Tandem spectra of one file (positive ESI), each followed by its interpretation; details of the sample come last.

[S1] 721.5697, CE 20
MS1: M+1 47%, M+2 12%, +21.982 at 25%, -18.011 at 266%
strong (>30%): 721.570 [C45H78NaO5+ precursor] 353.227 [C18H34NaO5+] 351.212 [C18H32NaO5+] 719.557
medium (5-30%): 354.231 221.114 [C11H18NaO3+] 352.215
weak (<5%): 369.355 661.528 105.070 [C8H9+] 335.216 439.194 355.234 81.072
Call: Tentative composition C45H78NaO5+. This ion alone may not settle the call. Estimated probability 0.57. Observed at 1229 s.

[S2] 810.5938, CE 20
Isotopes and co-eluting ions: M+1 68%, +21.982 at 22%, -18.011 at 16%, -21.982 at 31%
strong (>30%): 184.072 [C5H15NO4P+]
medium (5-30%): 808.577 810.595 [C46H85NO8P+ precursor]
weak (<5%): 60.044 [C2H6NO+] 80.949 750.507 757.598 709.423 743.560 780.545 637.479 146.981 741.535 313.272
Call: C46H85NO8P+; most likely C46H84NO8P as [M+H]+. No structure assigned. Estimated probability 0.87. Observed at 1235 s.

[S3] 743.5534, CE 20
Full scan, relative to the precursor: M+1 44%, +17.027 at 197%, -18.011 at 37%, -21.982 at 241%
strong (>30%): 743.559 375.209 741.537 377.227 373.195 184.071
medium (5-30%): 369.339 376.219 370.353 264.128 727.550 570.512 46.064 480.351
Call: Fragments with one fitting formula: 46.064 C2H8N+. Observed at 1230 s.

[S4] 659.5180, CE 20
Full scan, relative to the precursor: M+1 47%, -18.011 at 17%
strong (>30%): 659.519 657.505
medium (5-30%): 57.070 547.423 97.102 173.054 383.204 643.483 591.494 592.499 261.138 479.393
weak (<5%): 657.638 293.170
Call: Fragments with one fitting formula: 173.054 C6H9N2O4+, 57.070 C4H9+. Observed at 1232 s.

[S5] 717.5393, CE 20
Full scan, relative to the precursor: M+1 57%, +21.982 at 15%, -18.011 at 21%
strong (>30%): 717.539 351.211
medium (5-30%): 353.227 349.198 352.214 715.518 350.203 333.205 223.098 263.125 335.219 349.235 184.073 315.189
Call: Not annotated. Observed at 1230 s.

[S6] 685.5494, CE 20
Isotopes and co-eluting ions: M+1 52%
strong (>30%): 685.548 [C45H74NaO3+ precursor] 317.207 [C18H30NaO3+]
medium (5-30%): 318.210 683.528 319.216
weak (<5%): 105.070 [C8H9+] 617.503 369.350 133.099 345.242 339.289 161.131 619.511 320.229
Call: Tentatively CCCc1oc(CCCCCCCCC(=O)OC2CCC3(C)C(=CCC4C3CCC3(C)C(C(C)CCCC(C)C)CCC43)C2)c(C)c1C or a related isomer (C45H74O3, [M+Na]+). Estimated probability 0.50. Observed at 1233 s.

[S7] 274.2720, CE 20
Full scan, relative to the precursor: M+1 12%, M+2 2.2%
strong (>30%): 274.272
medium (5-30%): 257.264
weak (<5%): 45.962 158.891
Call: The ion is C16H36NO2+. This scan alone may not settle the call. Observed at 1236 s.

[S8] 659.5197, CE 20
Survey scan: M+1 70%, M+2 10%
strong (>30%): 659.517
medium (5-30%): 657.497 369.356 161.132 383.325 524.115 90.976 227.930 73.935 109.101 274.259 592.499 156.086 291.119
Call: Fragments with one fitting formula: 161.132 C12H17+, 109.101 C8H13+. Observed at 1228 s.

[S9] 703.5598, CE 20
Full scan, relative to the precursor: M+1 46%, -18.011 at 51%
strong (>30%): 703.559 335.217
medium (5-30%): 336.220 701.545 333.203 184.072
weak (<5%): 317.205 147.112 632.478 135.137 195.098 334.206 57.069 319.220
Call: Tentative composition C45H76NaO4+. Observed at 1229 s.

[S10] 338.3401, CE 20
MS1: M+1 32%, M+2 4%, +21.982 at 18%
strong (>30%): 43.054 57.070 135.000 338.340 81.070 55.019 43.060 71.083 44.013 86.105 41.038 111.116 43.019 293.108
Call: Tentative composition C22H44NO+. Observed at 1235 s.

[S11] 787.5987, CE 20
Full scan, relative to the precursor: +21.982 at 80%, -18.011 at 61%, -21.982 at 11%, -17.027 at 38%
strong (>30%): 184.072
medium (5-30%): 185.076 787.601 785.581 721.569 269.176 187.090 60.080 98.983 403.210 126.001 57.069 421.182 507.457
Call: The ion is C44H85NO8P+. What was isolated is the M+1 isotope of that ion. Estimated probability 0.94. Observed at 1231 s.

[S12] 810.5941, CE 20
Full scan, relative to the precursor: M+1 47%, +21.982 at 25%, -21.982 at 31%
strong (>30%): 184.072 [C5H15NO4P+]
medium (5-30%): 810.600 [C46H85NO8P+ precursor] 808.575 185.075 146.980 603.519 335.222
weak (<5%): 186.087 [C5H17NO4P+] 221.115 441.192 184.128 419.161 493.382 124.999
Call: C46H85NO8P+; most likely C46H84NO8P as [M+H]+. No structure assigned. This scan alone may not settle the call. Estimated probability 0.88. Observed at 1230 s.

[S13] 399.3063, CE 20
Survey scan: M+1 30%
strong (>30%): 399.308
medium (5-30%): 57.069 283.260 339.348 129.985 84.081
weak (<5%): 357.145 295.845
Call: Fragments with one fitting formula: 84.081 C5H10N+, 57.069 C4H9+. Possible markers: 84.081 (lysine or pipecolate immonium). Observed at 1236 s.

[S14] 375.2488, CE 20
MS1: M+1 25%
strong (>30%): 375.249 [C21H36NaO4+ precursor]
weak (<5%): 57.070 [C4H9+] 162.013 249.108 [C12H18NaO4+ loss of C9H18] 290.924
Call: Tentative composition C21H36NaO4+. Estimated probability 0.69. Observed at 1233 s.

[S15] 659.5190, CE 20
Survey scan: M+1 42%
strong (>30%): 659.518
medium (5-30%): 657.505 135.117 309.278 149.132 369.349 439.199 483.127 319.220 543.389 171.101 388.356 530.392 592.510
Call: Fragments with one fitting formula: 171.101 C9H15O3+, 149.132 C11H17+, 135.117 C10H15+. Observed at 1231 s.

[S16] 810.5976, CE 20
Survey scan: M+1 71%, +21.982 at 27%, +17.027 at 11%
strong (>30%): 184.073 [C5H15NO4P+]
medium (5-30%): 810.597 [C46H85NO8P+ precursor] 808.584 237.107 146.981
weak (<5%): 137.098 792.622 625.515 808.535 745.942 601.385 125.000 318.209 104.104
Call: C46H85NO8P+; most likely C46H84NO8P as [M+H]+. No structure assigned. Estimated probability 0.89. Observed at 1230 s.

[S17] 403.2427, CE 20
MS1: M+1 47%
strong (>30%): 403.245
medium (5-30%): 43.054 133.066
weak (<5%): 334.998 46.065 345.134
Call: Fragments with one fitting formula: 46.065 C2H8N+, 43.054 C3H7+. Observed at 1235 s.

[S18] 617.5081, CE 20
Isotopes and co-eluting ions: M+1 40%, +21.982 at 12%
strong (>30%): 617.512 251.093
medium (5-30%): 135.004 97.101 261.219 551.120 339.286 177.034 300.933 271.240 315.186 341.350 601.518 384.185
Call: Fragments with one fitting formula: 97.101 C7H13+. Observed at 1231 s.

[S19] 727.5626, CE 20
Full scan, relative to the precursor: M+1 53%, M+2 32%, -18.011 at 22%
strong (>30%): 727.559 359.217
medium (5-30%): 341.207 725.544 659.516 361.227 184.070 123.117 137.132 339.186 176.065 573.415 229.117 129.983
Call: Fragments with one fitting formula: 137.132 C10H17+, 123.117 C9H15+. Observed at 1233 s.

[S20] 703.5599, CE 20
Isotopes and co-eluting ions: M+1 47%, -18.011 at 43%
strong (>30%): 703.559 [C45H76NaO4+ precursor] 335.218 [C18H32NaO4+]
medium (5-30%): 701.543 333.203 [C18H30NaO4+] 336.220
weak (<5%): 334.207 316.194 161.132 685.549 184.071 209.074 337.222 319.223 67.055
Call: C45H76NaO4+; most likely C45H76O4 as [M+Na]+. No structure assigned. This scan alone may not settle the call. Estimated probability 0.70. Observed at 1230 s.

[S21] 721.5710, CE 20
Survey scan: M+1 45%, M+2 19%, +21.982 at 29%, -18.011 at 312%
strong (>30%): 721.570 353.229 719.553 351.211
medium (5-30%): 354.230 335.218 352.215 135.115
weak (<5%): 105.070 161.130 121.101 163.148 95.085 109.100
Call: Tentative composition C45H78NaO5+. This ion alone may not settle the call. Observed at 1229 s.

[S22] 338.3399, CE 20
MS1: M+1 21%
strong (>30%): 69.070 [C5H9+] 55.055 [C4H7+] 338.342 [C22H44NO+ precursor] 57.069 [C4H9+] 41.039 [C3H5+] 256.266 83.083 95.085 [C7H11+] 296.330 [C20H42N+ loss of C2H2O] 43.055 [C3H7+]
medium (5-30%): 57.057 73.029 93.067 109.100 [C8H13+]
Call: Tentative composition C22H44NO+. Estimated probability 0.85. Observed at 1236 s.

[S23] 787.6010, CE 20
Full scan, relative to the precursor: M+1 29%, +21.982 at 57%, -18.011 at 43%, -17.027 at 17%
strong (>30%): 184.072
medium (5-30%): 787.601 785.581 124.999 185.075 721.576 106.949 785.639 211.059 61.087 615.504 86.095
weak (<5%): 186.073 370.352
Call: The ion is C44H85NO8P+. What was isolated is the M+1 isotope of that ion. Estimated probability 0.97. Observed at 1230 s.

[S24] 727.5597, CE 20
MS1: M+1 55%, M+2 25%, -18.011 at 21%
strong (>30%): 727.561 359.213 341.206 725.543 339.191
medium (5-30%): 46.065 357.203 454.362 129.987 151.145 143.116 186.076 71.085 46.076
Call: Fragments with one fitting formula: 71.085 C5H11+, 46.065 C2H8N+. Observed at 1232 s.

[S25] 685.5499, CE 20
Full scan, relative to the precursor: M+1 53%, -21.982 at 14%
strong (>30%): 685.549 [C45H74NaO3+ precursor] 317.207 [C18H30NaO3+]
medium (5-30%): 318.210
weak (<5%): 133.102 150.136 57.070 [C4H9+] 683.520 340.086 148.119 301.214 [C18H30NaO2+] 319.219 328.309 121.102 135.117 [C10H15+]
Call: C45H74NaO3+; most likely C45H74O3 as [M+Na]+. No structure assigned. Estimated probability 0.73. Observed at 1232 s.

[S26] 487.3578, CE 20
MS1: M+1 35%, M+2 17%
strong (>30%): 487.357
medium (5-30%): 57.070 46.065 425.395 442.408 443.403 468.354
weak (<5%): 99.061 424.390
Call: Fragments with one fitting formula: 57.070 C4H9+, 46.065 C2H8N+. Observed at 1228 s.

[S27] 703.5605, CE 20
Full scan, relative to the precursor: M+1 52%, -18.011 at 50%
strong (>30%): 703.559 [C45H76NaO4+ precursor] 335.218 [C18H32NaO4+]
medium (5-30%): 701.540 336.220 333.204 [C20H29O4+]
weak (<5%): 317.205 147.115 71.082 184.073 369.344 616.476 685.548 315.194 46.064
Call: C45H76NaO4+; most likely C45H76O4 as [M+Na]+. No structure assigned. Estimated probability 0.72. Observed at 1230 s.

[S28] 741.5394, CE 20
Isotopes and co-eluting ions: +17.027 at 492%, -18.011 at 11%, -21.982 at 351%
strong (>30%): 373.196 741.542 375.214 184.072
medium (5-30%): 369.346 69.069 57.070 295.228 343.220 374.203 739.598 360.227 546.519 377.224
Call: Fragments with one fitting formula: 69.069 C5H9+, 57.070 C4H9+. Observed at 1229 s.

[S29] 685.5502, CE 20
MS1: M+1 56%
strong (>30%): 685.548 [C45H74NaO3+ precursor] 317.207 [C18H30NaO3+]
medium (5-30%): 318.210 683.525
weak (<5%): 369.350 [C27H45+] 319.217 147.120 617.479 123.117 [C9H15+] 149.134 69.070 [C5H9+] 317.235 576.451 217.196
Call: C45H74NaO3+; most likely C45H74O3 as [M+Na]+. No structure assigned. This scan alone may not settle the call. Estimated probability 0.74. Observed at 1232 s.

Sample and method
Organism: Homo sapiens
Acquired on: Bruker TIMS tof MS
Material: urine
Extract: FASP residue (concentrate)
Sample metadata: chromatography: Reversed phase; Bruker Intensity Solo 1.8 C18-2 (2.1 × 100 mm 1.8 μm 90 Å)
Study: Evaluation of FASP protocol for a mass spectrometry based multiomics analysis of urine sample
